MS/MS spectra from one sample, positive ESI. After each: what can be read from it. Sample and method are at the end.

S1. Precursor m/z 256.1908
strong (>30%): 256.191 [C14H26NO3+ precursor] 238.180 [C14H24NO2+ loss of H2O]
medium (5-30%): 238.108 224.092 220.170 [C14H22NO+ loss of 2 H2O] 210.112 196.097 124.076 [C7H10NO+ loss of C7H16O2]
weak (<5%): 239.128 239.091 238.145 221.117 221.082 206.080 192.101 182.081 178.085 164.070 154.123 [C9H16NO+ loss of C5H10O2] 150.091 136.075 [C8H10NO+ loss of C6H16O2] 126.091 [C7H12NO+ loss of C7H14O2] 107.086 [C8H11+ loss of C6H15NO3] 105.070 [C8H9+ loss of C6H17NO3] 96.081 [C6H10N+ loss of C8H16O3] 95.086 [C7H11+ loss of C7H15NO3] 93.070 [C7H9+ loss of C7H17NO3] 81.070 [C6H9+ loss of C8H17NO3]
What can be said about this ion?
Tentative composition C14H26NO3+. Confidence 0.67. tR 263 s.

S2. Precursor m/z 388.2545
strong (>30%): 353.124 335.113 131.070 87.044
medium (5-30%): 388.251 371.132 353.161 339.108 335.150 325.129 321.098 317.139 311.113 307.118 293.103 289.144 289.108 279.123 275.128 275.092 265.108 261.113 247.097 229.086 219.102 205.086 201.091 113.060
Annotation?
Composition C16H38NO9+; not identified further. This scan alone may not settle the call. Much of the strong signal is not assigned to this ion. tR 265 s.

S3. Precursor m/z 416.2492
strong (>30%): 117.055 [C5H9O3+] 89.060 [C4H9O2+]
medium (5-30%): 399.222 [C17H35O10+ loss of NH3] 177.112 [C8H17O4+] 161.081 [C7H13O4+] 133.086 [C6H13O3+]
What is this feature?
[M+NH4]+ of C17H34O10; a weak lead is COC(=O)COCCOCCOCCOCCOCCOCCOCCO or something close to it. Likely class: Carboxylic acids and derivatives. Confidence 0.52. tR 265 s.
Chance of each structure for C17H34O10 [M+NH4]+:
  COC(=O)COCCOCCOCCOCCOCCOCCOCCO, p=0.38
  something else, p=0.62

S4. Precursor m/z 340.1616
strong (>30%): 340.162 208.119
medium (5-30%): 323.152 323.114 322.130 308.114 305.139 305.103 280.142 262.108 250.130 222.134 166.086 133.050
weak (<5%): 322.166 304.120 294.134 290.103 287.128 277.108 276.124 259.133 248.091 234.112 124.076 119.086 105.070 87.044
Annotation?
Mass differences fit C5H8O4 to 208.119. By mass alone: 166.086 C9H12NO2+, 133.050 C5H9O4+, 124.076 C7H10NO+, 119.086 C9H11+, 105.070 C8H9+, 87.044 C4H7O2+. tR 265 s.

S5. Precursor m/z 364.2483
strong (>30%): 364.249 [C21H34NO4+ precursor]
medium (5-30%): 206.154 [C13H20NO+ loss of C8H14O3] 141.091 [C8H13O2+] 100.076 [C5H10NO+] 97.065 [C6H9O+]
weak (<5%): 346.166 346.132 332.158 329.121 318.171 311.113 290.176 [C17H24NO3+ loss of C4H10O] 251.091 190.123 [C12H16NO+ loss of C9H18O3] 171.117 [C13H15+ loss of C8H19NO4] 167.107 [C10H15O2+ loss of C11H19NO2] 145.101 [C11H13+] 131.086 [C10H11+] 123.080 [C8H11O+] 121.065 [C8H9O+] 119.086 [C9H11+] 109.065 [C7H9O+] 107.086 [C8H11+] 105.070 [C8H9+] 99.044 [C5H7O2+] 95.049 [C6H7O+] 93.070 [C7H9+] 91.054 [C7H7+]
What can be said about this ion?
Ion C21H34NO4+, likely [M+H]+ of C21H33NO4; structure open. Confidence 0.76. tR 266 s.

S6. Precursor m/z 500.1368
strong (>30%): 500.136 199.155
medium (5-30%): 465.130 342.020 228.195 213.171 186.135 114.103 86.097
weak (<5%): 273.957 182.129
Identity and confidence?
By mass alone: 114.103 C5H12N3+, 86.097 C5H12N+. tR 267 s.

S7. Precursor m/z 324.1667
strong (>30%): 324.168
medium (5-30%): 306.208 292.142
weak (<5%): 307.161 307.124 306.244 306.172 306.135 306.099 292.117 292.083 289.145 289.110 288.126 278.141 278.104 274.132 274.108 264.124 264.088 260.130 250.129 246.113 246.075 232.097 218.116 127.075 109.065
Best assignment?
By mass alone: 127.075 C7H11O2+, 109.065 C7H9O+. tR 267 s.

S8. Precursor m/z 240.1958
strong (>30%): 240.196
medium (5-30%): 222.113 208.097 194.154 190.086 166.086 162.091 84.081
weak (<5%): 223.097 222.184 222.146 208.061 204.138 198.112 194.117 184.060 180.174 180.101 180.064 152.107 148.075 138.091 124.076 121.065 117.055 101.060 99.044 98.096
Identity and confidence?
Tentative composition C14H26NO2+. This spectrum alone may not be enough to confirm it. tR 267 s.

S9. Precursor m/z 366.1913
strong (>30%): 366.191 [C19H28NO6+ precursor]
medium (5-30%): 192.102 [C11H14NO2+ loss of C8H14O4] 164.107 [C10H14NO+] 111.044 [C6H7O2+]
weak (<5%): 349.169 349.131 348.182 348.146 334.166 [C18H24NO5+ loss of CH4O] 334.130 331.155 331.119 330.172 320.151 316.119 306.135 302.140 292.191 [C17H26NO3+ loss of C2H2O3] 288.124 285.113 [C17H17O4+ loss of C2H11NO2] 274.109 224.129 [C12H18NO3+ loss of C7H10O3] 206.118 [C12H16NO2+ loss of C7H12O4] 178.122 [C11H16NO+ loss of C8H12O5] 125.060 [C7H9O2+] 97.065 [C6H9O+] 95.049 [C6H7O+] 83.049 [C5H7O+]
Annotation?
Ion C19H28NO6+, likely [M+H]+ of C19H27NO6; structure open. Confidence 0.85. tR 273 s.

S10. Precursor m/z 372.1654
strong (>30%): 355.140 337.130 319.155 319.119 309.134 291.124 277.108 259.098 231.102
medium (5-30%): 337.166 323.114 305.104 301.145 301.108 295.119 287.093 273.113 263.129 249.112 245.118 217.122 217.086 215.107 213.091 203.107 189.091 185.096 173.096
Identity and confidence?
Ion C17H26NO8+, likely [M+NH4]+ of C17H22O8; structure open. tR 275 s.

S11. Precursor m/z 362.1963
strong (>30%): 362.196 [C20H28NO5+ precursor]
medium (5-30%): 178.086 [C10H12NO2+ loss of C10H16O3] 124.076 [C7H10NO+]
weak (<5%): 327.144 327.107 309.133 309.097 299.113 295.117 281.138 [C15H21O5+ loss of C5H7N] 281.102 277.107 [C15H17O5+ loss of C5H11N] 267.123 [C14H19O5+ loss of C6H9N] 267.086 263.091 [C14H15O5+ loss of C6H13N] 253.107 [C13H17O5+ loss of C7H11N] 249.112 [C14H17O4+ loss of C6H11NO] 244.155 [C12H22NO4+ loss of C8H6O] 235.097 [C13H15O4+ loss of C7H13NO] 207.102 [C12H15O3+ loss of C8H13NO2] 189.091 [C12H13O2+ loss of C8H15NO3] 161.096 [C11H13O+] 147.081 [C10H11O+] 119.086 [C9H11+] 113.060 [C6H9O2+] 97.065 [C6H9O+] 95.049 [C6H7O+] 91.054 [C7H7+]
Annotation?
Tentative composition C20H28NO5+. Confidence 0.65. tR 277 s.

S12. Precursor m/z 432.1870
strong (>30%): 87.044 [C4H7O2+]
medium (5-30%): 397.154 379.143 365.128 361.132 351.148 351.110 347.117 337.132 333.137 319.121 305.105 301.110 291.126 273.115 259.099 231.101 [C14H15O3+] 175.097 [C8H15O4+] 133.086 [C6H13O3+] 131.070 [C6H11O3+] 113.060 [C6H9O2+] 95.049 [C6H7O+] 89.060 [C4H9O2+]
weak (<5%): 369.159 287.095 277.110 217.086 [C13H13O3+] 157.087 [C8H13O3+]
Annotation?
Ion C19H30NO10+, likely [M+NH4]+ of C19H26O10; structure open. This scan alone may not settle the call. Confidence 0.92. tR 278 s.

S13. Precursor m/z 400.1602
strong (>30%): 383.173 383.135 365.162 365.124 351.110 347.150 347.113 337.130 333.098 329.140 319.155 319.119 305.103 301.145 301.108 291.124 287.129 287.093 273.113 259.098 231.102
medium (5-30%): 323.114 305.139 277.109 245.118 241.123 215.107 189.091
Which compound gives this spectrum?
Ion C18H26NO9+, likely [M+NH4]+ of C18H22O9; structure open. tR 279 s.

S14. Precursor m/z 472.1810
strong (>30%): 437.141 419.128 409.151 405.115 391.138 [C20H23O8+ loss of CH7NO3] 387.104 377.122 [C19H21O8+ loss of C2H9NO3] 373.166 373.128 [C20H21O7+ loss of CH9NO4] 359.113 [C19H19O7+ loss of C2H11NO4] 345.134 [C19H21O6+ loss of C2H9NO5] 341.102 [C19H17O6+ loss of C2H13NO5] 331.118 [C18H19O6+ loss of C3H11NO5] 327.124 [C19H19O5+ loss of C2H11NO6] 313.144 [C19H21O4+ loss of C2H9NO7] 313.107 [C18H17O5+ loss of C3H13NO6] 299.128 [C18H19O4+ loss of C3H11NO7] 285.113 271.097 257.118 [C16H17O3+] 243.102 [C15H15O3+] 227.108 [C15H15O2+] 95.049 [C6H7O+]
medium (5-30%): 455.151 341.139 [C20H21O5+ loss of CH9NO6] 269.118 201.091 [C13H13O2+] 109.065 [C7H9O+]
What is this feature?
Ion C21H30NO11+, likely [M+NH4]+ of C21H26O11; structure open. Confidence 0.97. tR 279 s.

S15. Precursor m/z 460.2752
strong (>30%): 117.055 [C5H9O3+] 89.060 [C4H9O2+ from *CCOCCO]
medium (5-30%): 177.112 [C8H17O4+ from *CCOCCOCCOCCO] 161.081 [C7H13O4+] 133.086 [C6H13O3+ from *CCOCCOCCO]
Best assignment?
Likely COC(=O)COCCOCCOCCOCCOCCOCCOCCOCCO (C19H38O11, [M+NH4]+). Likely class: Carboxylic acids and derivatives. Confidence 0.72. tR 280 s.
Chance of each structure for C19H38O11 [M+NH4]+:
  COC(=O)COCCOCCOCCOCCOCCOCCOCCOCCO, p=0.72
  O=C(O)CCOCCOCCOCCOCCOCCOCCOCCOCCO, p=0.05
  something else, p=0.23

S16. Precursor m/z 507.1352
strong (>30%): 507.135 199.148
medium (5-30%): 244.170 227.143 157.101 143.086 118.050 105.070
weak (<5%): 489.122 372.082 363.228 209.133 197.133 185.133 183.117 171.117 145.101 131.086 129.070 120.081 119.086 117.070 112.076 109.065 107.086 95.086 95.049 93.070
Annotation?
By mass alone: 171.117 C13H15+, 157.101 C12H13+, 145.101 C11H13+, 143.086 C11H11+, 131.086 C10H11+, 129.070 C10H9+, 120.081 C8H10N+, 119.086 C9H11+, 118.050 C4H8NO3+, 117.070 C9H9+, 112.076 C6H10NO+, 109.065 C7H9O+, 107.086 C8H11+, 105.070 C8H9+, 95.086 C7H11+, 93.070 C7H9+. tR 281 s.

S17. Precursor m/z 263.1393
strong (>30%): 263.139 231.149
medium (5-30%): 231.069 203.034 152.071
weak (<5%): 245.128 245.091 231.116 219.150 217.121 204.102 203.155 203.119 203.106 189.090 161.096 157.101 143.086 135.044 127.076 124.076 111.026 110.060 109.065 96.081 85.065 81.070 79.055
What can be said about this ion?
Tentative composition C14H19N2O3+. tR 282 s.

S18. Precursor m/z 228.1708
strong (>30%): 228.172 [C11H22N3O2+ precursor] 193.086 160.108 [C6H14N3O2+ loss of C5H8] 101.060 [C5H9O2+ loss of C6H13N3]
medium (5-30%): 211.097 196.097 165.091 137.023 118.086 [C5H12NO2+ loss of C6H10N2]
weak (<5%): 196.133 168.101 [C9H14NO2+ loss of C2H8N2] 164.070 136.076 [C8H10NO+ loss of C3H12N2O] 128.082 [C5H10N3O+ loss of C6H12O]
Identity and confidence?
Ion C11H22N3O2+, likely [M+H]+ of C11H21N3O2; structure open. Confidence 0.87. tR 283 s.
Chance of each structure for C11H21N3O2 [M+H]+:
  COC(=O)CCCN(CC=C(C)C)C(=N)N (in silico), p=0.14
  something else, p=0.86

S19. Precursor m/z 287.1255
strong (>30%): 187.037 [C4H12O6P+ loss of C6H12O] 143.011 [C2H8O5P+ loss of C8H16O2] 98.984 [H4O4P+ loss of C10H20O3]
medium (5-30%): 243.099 [C8H20O6P+ loss of C2H4O] 163.076 125.000 [C2H6O4P+ loss of C8H18O3] 101.096 [C6H13O+ loss of C4H11O6P] 83.086 [C6H11+]
weak (<5%): 209.081 191.107 191.070 181.086 [C10H13O3+ loss of H11O4P] 177.091 167.070 [C9H11O3+ loss of CH13O4P] 149.060 [C9H9O2+ loss of CH15O5P] 89.060 [C4H9O2+ loss of C6H15O5P]
Best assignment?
Ion C10H24O7P+, likely [M+H]+ of C10H23O7P; structure open. Likely class: Organic phosphoric acids and derivatives. Confidence 0.85. tR 284 s.
Chance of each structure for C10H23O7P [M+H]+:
  O=P(OCCO)(OCCO)OCCCCCCO (in silico), p=0.06
  CCCCOCCOP(=O)(OCCO)OCCO (in silico), p=0.05
  something else, p=0.89

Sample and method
Mass spectrometer: Q Exactive
Study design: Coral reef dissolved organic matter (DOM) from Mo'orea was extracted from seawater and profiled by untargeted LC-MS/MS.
Run type: standard
Method: Q Exactive LC-MS/MS, PPL extract
Project: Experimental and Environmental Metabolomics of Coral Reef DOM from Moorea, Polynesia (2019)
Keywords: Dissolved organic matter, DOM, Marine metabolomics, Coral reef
